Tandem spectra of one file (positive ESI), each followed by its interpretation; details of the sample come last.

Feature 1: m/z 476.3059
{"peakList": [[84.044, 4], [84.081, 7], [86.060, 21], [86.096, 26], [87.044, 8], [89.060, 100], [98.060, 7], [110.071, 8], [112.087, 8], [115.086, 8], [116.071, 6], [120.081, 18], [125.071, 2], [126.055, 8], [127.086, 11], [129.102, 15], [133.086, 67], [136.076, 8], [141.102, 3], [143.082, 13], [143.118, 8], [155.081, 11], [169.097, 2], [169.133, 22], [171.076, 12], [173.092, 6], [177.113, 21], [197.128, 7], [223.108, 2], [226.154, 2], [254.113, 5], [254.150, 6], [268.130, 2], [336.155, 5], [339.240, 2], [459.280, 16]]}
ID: Tentative composition C20H46NO11+. This scan alone may not settle the call. Estimated probability 0.73. tR 130 s.
Annotated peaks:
- 459.280: C20H43O11+
- 177.113: C8H17O4+
- 133.086: C6H13O3+
- 89.060: C4H9O2+
- 87.044: C4H7O2+

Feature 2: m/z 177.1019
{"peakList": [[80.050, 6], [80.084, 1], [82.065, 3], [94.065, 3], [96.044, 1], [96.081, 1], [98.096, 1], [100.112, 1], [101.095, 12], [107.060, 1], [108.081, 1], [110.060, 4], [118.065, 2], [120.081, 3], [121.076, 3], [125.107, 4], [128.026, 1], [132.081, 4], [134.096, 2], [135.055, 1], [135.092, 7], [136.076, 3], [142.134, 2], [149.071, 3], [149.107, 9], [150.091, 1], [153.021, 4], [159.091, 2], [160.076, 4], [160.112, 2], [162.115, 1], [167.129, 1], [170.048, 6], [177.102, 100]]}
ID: Ion C10H13N2O+, likely [M+H]+ of C10H12N2O; structure open. Estimated probability 0.77. tR 128 s.
Annotated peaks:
- 177.102: precursor
- 160.076: C10H10NO+
- 159.091: C10H11N2+
- 150.091: C9H12NO+
- 149.107: C9H13N2+
- 149.071: C8H9N2O+
- 136.076: C8H10NO+
- 135.092: C8H11N2+
- 135.055: C7H7N2O+
- 134.096: C9H12N+
- 132.081: C9H10N+
- 121.076: C7H9N2+
- 120.081: C8H10N+
- 118.065: C8H8N+
- 110.060: C6H8NO+
- 108.081: C7H10N+
- 107.060: C6H7N2+
- 96.081: C6H10N+
- 96.044: C5H6NO+
- 94.065: C6H8N+
- 82.065: C5H8N+
- 80.050: C5H6N+

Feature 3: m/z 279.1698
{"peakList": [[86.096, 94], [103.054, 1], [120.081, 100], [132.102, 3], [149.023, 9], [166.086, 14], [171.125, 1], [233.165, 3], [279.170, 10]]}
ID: Tentatively H-Leu-Phe-OH, CC(C)CC(N)C(=O)NC(Cc1ccccc1)C(=O)O or a related isomer (C15H22N2O3, [M+H]+). Estimated probability 0.53. tR 127 s.
Annotated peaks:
- 279.170: precursor
- 166.086: C9H12NO2+
- 149.023: C8H5O3+
- 120.081: C8H10N+
- 86.096: C5H12N+
Chance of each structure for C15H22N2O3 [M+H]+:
- H-Leu-Phe-OH, CC(C)CC(N)C(=O)NC(Cc1ccccc1)C(=O)O, p=0.53
- H-Ile-Phe, CCC(C)C(N)C(=O)NC(Cc1ccccc1)C(=O)O, p=0.06
- none of these, p=0.41

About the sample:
Organism or sample type: Homo sapiens
Mass spectrometer: Q Exactive
Study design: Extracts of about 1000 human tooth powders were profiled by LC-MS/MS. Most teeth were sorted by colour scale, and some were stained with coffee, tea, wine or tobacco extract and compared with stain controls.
Material: tooth powder
Extract: methanol-water (1:1)
Clinical group: no disease reported
Method: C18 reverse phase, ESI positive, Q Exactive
Dataset: phase2 1000 teeth
